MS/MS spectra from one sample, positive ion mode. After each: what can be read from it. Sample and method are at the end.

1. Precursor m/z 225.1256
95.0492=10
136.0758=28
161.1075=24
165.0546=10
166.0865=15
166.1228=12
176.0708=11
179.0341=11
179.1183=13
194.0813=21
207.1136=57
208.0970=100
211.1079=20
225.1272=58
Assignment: By mass alone: 161.1075 C10H13N2+. Elutes at 1.2 min.

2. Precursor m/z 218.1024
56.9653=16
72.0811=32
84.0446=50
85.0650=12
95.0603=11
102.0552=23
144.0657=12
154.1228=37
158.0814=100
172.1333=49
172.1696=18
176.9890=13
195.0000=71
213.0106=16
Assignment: C9H16NO5+; most likely C9H15NO5 as [M+H]+. No structure assigned. Elutes at 1.1 min.

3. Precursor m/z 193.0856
104.0529=8
105.0699=12 C8H9+ loss of C3H4O3
108.0478=8
128.1070=72
129.1105=11
133.0649=12 C9H9O+ loss of C2H4O2
135.0806=6 C9H11O+ loss of C2H2O2
137.0598=10 C8H9O2+ loss of C3H4O
144.0655=7
150.0679=24 C9H10O2+•
162.0677=46 C10H10O2+•
165.0912=100 C10H13O2+ loss of CO
176.1071=13
193.0854=66 C11H13O3+ (precursor)
Assignment: C11H13O3+; most likely C11H12O3 as [M+H]+. No structure assigned. Elutes at 1.2 min.

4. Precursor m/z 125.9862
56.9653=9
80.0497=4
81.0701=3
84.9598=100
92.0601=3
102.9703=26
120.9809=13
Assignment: Likely calcium adduct ion: CaC3H4NO2+. Elutes at 1.2 min.

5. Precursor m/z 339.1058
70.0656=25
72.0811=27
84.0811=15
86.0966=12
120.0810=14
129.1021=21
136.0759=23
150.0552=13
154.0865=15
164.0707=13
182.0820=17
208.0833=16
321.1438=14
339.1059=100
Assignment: By mass alone: 120.0810 C8H10N+, 86.0966 C5H12N+, 84.0811 C5H10N+, 72.0811 C4H10N+, 70.0656 C4H8N+. Often a marker: 120.0810 (phenylalanine immonium), 86.0966 (leucine or isoleucine immonium), 84.0811 (lysine or pipecolate immonium); isomers are possible. Elutes at 1.3 min.

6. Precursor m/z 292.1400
69.0338=6 C4H5O+
70.0654=5 C4H8N+
72.0447=8 C3H6NO+
72.0812=4 C4H10N+
84.0809=18 C5H10N+
85.0286=22 C4H5O2+
86.0966=7 C5H12N+
97.0286=7 C5H5O2+ loss of C7H17NO5
127.0391=21 C6H7O3+ loss of C6H15NO4
130.0864=100 C6H12NO2+ loss of C6H10O5
145.0497=6 C6H9O4+ loss of C6H13NO3
167.0452=4
205.0971=6
274.1433=6
Assignment: C12H22NO7+; most likely C12H21NO7 as [M+H]+. No structure assigned. Elutes at 1.1 min.

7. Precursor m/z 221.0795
56.9653=14
105.0700=12 C8H9+ loss of C4H4O4
131.0488=23 C9H7O+ loss of C3H6O3
137.0597=21 C8H9O2+ loss of C4H4O2
149.0598=13 C9H9O2+ loss of C3H4O2
151.0756=20 C9H11O2+ loss of C3H2O2
161.0598=100 C10H9O2+ loss of C2H4O2
163.0752=13 C10H11O2+ loss of C2H2O2
169.0863=29
172.0521=12 C11H8O2+•
175.0749=47 C11H11O2+ loss of CH2O2
195.0490=14
203.0685=52
221.0776=21
Assignment: Best ion formula, uncertain: C12H13O4+. Elutes at 1.2 min.

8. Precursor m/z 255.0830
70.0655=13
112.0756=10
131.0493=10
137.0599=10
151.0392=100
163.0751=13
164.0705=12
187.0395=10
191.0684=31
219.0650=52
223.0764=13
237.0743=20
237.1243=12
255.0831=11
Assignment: Unassigned. Elutes at 1.4 min.

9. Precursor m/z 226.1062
85.0650=21 C5H9O+ loss of C6H7NO3
103.0755=19 C5H11O2+ loss of C6H5NO2
107.0857=19 C8H11+ loss of C3H5NO4
134.0964=43 C9H12N+ loss of C2H4O4
137.0598=18 C8H9O2+ loss of C3H7NO2
161.1074=44
163.0862=30
166.0861=19 C9H12NO2+ loss of C2H4O2
179.1184=17
180.0656=32 C9H10NO3+ loss of C2H6O
180.1013=43 C10H14NO2+ loss of CH2O2
181.0972=31
208.0962=64 C11H14NO3+ loss of H2O
226.1071=100 C11H16NO4+ (precursor)
Assignment: C11H16NO4+; most likely C11H15NO4 as [M+H]+. No structure assigned. This scan alone may not settle the call. Elutes at 1.2 min.

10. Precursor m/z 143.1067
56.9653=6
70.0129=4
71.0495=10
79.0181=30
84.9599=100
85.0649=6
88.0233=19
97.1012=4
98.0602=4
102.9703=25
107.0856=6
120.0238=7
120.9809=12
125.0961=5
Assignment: Ion formula C8H15O2+; adduct and structure open. This scan alone may not settle the call. Some main peaks are unassigned, so the spectrum may be mixed. Elutes at 1.2 min.

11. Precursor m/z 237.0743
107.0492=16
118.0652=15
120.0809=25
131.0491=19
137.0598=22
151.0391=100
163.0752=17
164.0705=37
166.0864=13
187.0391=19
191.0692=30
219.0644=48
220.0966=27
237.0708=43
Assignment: Neutral losses: H2O to 219.0644, CH2O2 to 191.0692, C2H2O3 to 163.0752. By mass alone: 118.0652 C8H8N+. Elutes at 1.3 min.

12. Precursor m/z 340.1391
70.0654=29 C4H8N+
72.0812=9 C4H10N+
84.0809=11 C5H10N+
86.0966=10 C5H12N+
116.0708=19 C5H10NO2+
136.0760=12 C8H10NO+
151.0390=10 C8H7O3+ loss of C8H15NO4
161.0602=10 C10H9O2+ loss of C6H13NO5
178.0863=100 C10H12NO2+ loss of C6H10O5
192.1019=12 C11H14NO2+ loss of C5H8O5
208.0823=15 C7H14NO6+ loss of C9H8O
246.0762=14 C13H12NO4+ loss of C3H10O3
264.0866=15 C13H14NO5+ loss of C3H8O2
340.1396=41 C16H22NO7+ (precursor)
Assignment: C16H22NO7+; most likely C16H21NO7 as [M+H]+. No structure assigned. Elutes at 1.1 min.

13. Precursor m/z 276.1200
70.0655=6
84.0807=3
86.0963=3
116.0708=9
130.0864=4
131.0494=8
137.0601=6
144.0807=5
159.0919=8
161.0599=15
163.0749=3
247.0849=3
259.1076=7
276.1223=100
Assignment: By mass alone: 116.0708 C5H10NO2+, 86.0963 C5H12N+, 84.0807 C5H10N+, 70.0655 C4H8N+. Often a marker: 86.0963 (leucine or isoleucine immonium), 84.0807 (lysine or pipecolate immonium), 70.0655 (proline immonium); isomers are possible. Elutes at 1.3 min.

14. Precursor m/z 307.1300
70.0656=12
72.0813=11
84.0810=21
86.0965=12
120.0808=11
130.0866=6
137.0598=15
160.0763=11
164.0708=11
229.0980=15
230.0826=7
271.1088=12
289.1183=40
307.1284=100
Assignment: Neutral losses: 2 H2O to 271.1088. Ranked ion formulas (unconfirmed): C15H19N2O5+, score 0.58. If right, neutral C15H18N2O5, [M+H]+. Assuming C15H19N2O5+: main product ions: 289.1183 C15H17N2O4+, 271.1088 C15H15N2O3+, 230.0826 C13H12NO3+, 229.0980 C13H13N2O2+, 164.0708 C9H10NO2+, 160.0763 C10H10NO+, 137.0598 C8H9O2+, 130.0866 C6H12NO2+, 120.0808 C8H10N+, 86.0965 C5H12N+, 84.0810 C5H10N+, 72.0813 C4H10N+, 70.0656 C4H8N+. Elutes at 1.2 min.

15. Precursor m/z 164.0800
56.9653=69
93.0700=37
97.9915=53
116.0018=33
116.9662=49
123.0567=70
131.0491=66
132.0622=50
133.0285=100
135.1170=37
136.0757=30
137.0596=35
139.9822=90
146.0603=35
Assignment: By mass alone: 93.0700 C7H9+. Elutes at 1.4 min.

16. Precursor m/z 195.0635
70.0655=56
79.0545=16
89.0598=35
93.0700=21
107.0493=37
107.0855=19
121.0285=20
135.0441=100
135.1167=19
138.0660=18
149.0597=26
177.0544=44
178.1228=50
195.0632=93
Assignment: By mass alone: 138.0660 C6H8N3O+, 107.0855 C8H11+, 93.0700 C7H9+, 89.0598 C4H9O2+, 79.0545 C6H7+. Often a marker: 89.0598 (polyethylene glycol unit); isomers are possible. Elutes at 1.4 min.

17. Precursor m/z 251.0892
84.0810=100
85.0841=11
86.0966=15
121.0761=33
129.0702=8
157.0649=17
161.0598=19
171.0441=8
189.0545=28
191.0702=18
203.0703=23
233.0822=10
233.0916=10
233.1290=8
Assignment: By mass alone: 121.0761 C7H9N2+, 86.0966 C5H12N+, 84.0810 C5H10N+. Often a marker: 86.0966 (leucine or isoleucine immonium), 84.0810 (lysine or pipecolate immonium); isomers are possible. Ranked ion formulas (unconfirmed): C7H16N4O4P+, score 0.21. Elutes at 1.4 min.

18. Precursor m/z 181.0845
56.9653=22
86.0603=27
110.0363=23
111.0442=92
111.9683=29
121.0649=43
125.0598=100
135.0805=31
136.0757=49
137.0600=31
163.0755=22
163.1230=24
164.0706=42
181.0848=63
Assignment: Best ion formula, uncertain: C8H14NaO3+. The call may need more than this one scan. Elutes at 1.1 min.

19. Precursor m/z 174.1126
56.9653=11
81.0701=15 C6H9+ loss of C2H7NO3
93.0700=10 C7H9+ loss of CH7NO3
95.0856=21 C7H11+ loss of CH5NO3
97.0648=17 C6H9O+ loss of C2H7NO2
109.0649=21 C7H9O+ loss of CH7NO2
111.0804=11 C7H11O+ loss of CH5NO2
114.0914=38 C6H12NO+ loss of C2H4O2
127.0754=16 C7H11O2+ loss of CH5NO
130.0652=18
137.0597=20
139.0753=11 C8H11O2+ loss of H2O + NH3
146.0601=85
156.1021=100 C8H14NO2+ loss of H2O
Assignment: [M+H]+ of C8H15NO3; a weak lead is 2-(pentanoylamino)propanoic acid, CCCCC(=O)NC(C)C(=O)O or something close to it. This structure is predicted, not taken from a compound database. Elutes at 1.2 min.
Possible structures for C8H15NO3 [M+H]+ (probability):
2-(pentanoylamino)propanoic acid, CCCCC(=O)NC(C)C(=O)O (in silico) (51%)
not listed (49%)

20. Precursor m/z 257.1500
70.0654=16 C4H8N+ loss of C8H13NO4
84.9599=15
86.0966=31 C5H12N+ loss of C7H9NO4
100.0758=70 C5H10NO+ loss of C7H11NO3
100.1121=21 C6H14N+ loss of C6H7NO4
110.0964=23 C7H12N+ loss of C5H9NO4
114.1278=16 C7H16N+ loss of C5H5NO4
149.0603=18 C9H9O2+ loss of C3H12N2O2
193.0495=34
211.1442=25 C11H19N2O2+ loss of CH2O2
229.1547=100 C11H21N2O3+ loss of CO
239.1399=19 C12H19N2O3+ loss of H2O
240.1220=17 C12H18NO4+ loss of NH3
257.1531=29
Assignment: Best ion formula, uncertain: C12H21N2O4+. Elutes at 1.1 min.

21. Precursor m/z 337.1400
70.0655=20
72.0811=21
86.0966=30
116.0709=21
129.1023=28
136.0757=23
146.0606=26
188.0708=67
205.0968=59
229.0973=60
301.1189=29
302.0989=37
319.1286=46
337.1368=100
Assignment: Neutral losses: H2O to 319.1286, 2 H2O to 301.1189, C5H8O4 to 205.0968. Ranked ion formulas (unconfirmed): C16H21N2O6+, score 0.65. If right, neutral C16H20N2O6, [M+H]+. Assuming C16H21N2O6+: peaks explained: 319.1286 C16H19N2O5+, 301.1189 C16H17N2O4+, 229.0973 C13H13N2O2+, 205.0968 C11H13N2O2+, 188.0708 C11H10NO2+, 146.0606 C9H8NO+, 136.0757 C8H10NO+, 129.1023 C6H13N2O+, 116.0709 C5H10NO2+, 86.0966 C5H12N+, 72.0811 C4H10N+, 70.0655 C4H8N+. Elutes at 1.2 min.

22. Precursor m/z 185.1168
55.0548=9 C4H7+ loss of C6H10O3
59.0496=11 C3H7O+ loss of C7H10O2
84.9599=42
102.9703=11
107.0856=16 C8H11+ loss of C2H6O3
113.0597=34 C6H9O2+ loss of C4H8O
121.1012=21
125.0962=45 C8H13O+ loss of C2H4O2
139.0754=100 C8H11O2+ loss of C2H6O
139.1116=12 C9H15O+ loss of CH2O2
143.9969=12
149.0962=24 C10H13O+ loss of 2 H2O
167.0704=83
167.1065=14 C10H15O2+ loss of H2O
Assignment: C10H17O3+; most likely C10H16O3 as [M+H]+. No structure assigned. Elutes at 1.2 min.

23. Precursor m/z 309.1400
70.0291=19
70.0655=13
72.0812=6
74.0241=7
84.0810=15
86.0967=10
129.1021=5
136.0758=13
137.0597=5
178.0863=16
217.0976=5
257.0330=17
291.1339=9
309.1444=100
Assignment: By mass alone: 86.0967 C5H12N+, 84.0810 C5H10N+, 74.0241 C2H4NO2+, 72.0812 C4H10N+, 70.0655 C4H8N+, 70.0291 C3H4NO+. Often a marker: 86.0967 (leucine or isoleucine immonium), 84.0810 (lysine or pipecolate immonium), 70.0655 (proline immonium); isomers are possible. Elutes at 1.4 min.

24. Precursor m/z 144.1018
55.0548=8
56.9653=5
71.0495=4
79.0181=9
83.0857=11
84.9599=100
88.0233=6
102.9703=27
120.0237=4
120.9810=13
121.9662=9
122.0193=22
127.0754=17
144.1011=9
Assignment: Ion formula C7H14NO2+; adduct and structure open. Some main peaks are unassigned, so the spectrum may be mixed. Elutes at 1.4 min.

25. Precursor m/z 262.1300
70.0655=19 C4H8N+ loss of C7H12O6
84.0446=16 C4H6NO+ loss of C7H14O5
84.0810=25 C5H10N+ loss of C6H10O6
86.0966=56 C5H12N+ loss of C6H8O6
115.0389=14 C5H7O3+ loss of C6H13NO3
130.0864=100 C6H12NO2+ loss of C5H8O4
132.1021=24 C6H14NO2+ loss of C5H6O4
133.0496=10 C5H9O4+ loss of C6H11NO2
136.0759=12 C8H10NO+ loss of C3H10O5
170.0601=11
188.0708=14
198.1127=11 C10H16NO3+ loss of CH2O2 + H2O
244.0954=11 C11H16O6+•
245.0918=16
Assignment: Best ion formula, uncertain: C11H20NO6+. Elutes at 1.3 min.

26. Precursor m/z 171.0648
72.0447=6
81.0701=4
89.0710=9
97.0285=6 C5H5O2+ loss of C3H6O2
111.0442=6 C6H7O2+ loss of C2H4O2
115.0390=5 C5H7O3+ loss of C3H4O
124.0759=8
125.0179=9
125.0598=100 C7H9O2+ loss of CH2O2
137.0361=5
148.9773=4
153.0548=22 C8H9O3+ loss of H2O
154.0863=5
171.0653=4 C8H11O4+ (precursor)
Assignment: C8H11O4+; most likely C8H10O4 as [M+H]+. No structure assigned. Elutes at 1.3 min.
Possible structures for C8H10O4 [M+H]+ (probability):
Penicillic acid, C=C(C)C(=O)C(=CC(=O)O)OC (14%)
5-hydroxy-4-methoxy-5-prop-1-en-2-ylfuran-2-one, C=C(C)C1(O)OC(=O)C=C1OC (6%)
not listed (80%)

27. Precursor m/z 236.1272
70.0654=6 C4H8N+ loss of C9H10O3
84.0446=7 C4H6NO+ loss of C9H12O2
84.0810=5 C5H10N+ loss of C8H8O3
100.0757=17 C5H10NO+ loss of C8H8O2
114.0550=11 C5H8NO2+ loss of C8H10O
120.0809=18 C8H10N+ loss of C5H8O3
128.1070=6 C7H14NO+ loss of C6H4O2
137.0599=27 C8H9O2+ loss of C5H9NO
142.0500=29 C6H8NO3+ loss of C7H10
164.0708=7 C9H10NO2+ loss of C4H8O
166.0863=16 C9H12NO2+ loss of C4H6O
194.9998=8
217.0975=6
236.1279=100 C13H18NO3+ (precursor)
Assignment: C13H18NO3+; most likely C13H17NO3 as [M+H]+. No structure assigned. This scan alone may not settle the call. Elutes at 1.2 min.

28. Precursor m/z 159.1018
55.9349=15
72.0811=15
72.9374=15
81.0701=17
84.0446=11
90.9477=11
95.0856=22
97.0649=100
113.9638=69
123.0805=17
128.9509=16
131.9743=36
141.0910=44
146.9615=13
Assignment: C8H15O3+; most likely C8H14O3 as [M+H]+. No structure assigned. Elutes at 1.2 min.

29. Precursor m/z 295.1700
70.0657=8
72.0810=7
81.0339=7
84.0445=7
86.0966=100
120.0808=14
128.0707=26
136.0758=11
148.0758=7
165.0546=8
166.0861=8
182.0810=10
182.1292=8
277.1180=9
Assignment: By mass alone: 120.0808 C8H10N+, 86.0966 C5H12N+, 84.0445 C4H6NO+, 81.0339 C5H5O+, 72.0810 C4H10N+, 70.0657 C4H8N+. Often a marker: 86.0966 (leucine or isoleucine immonium); isomers are possible. Elutes at 1.2 min.

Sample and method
Sample origin: Homo sapiens
Instrument: Q Exactive
Clinical group: healthy
Method: C18 positive ESI, Q Exactive
Extract: ethanol-water (9:1)
Material: feces
Data set: Amerindians UrbanizationGradient
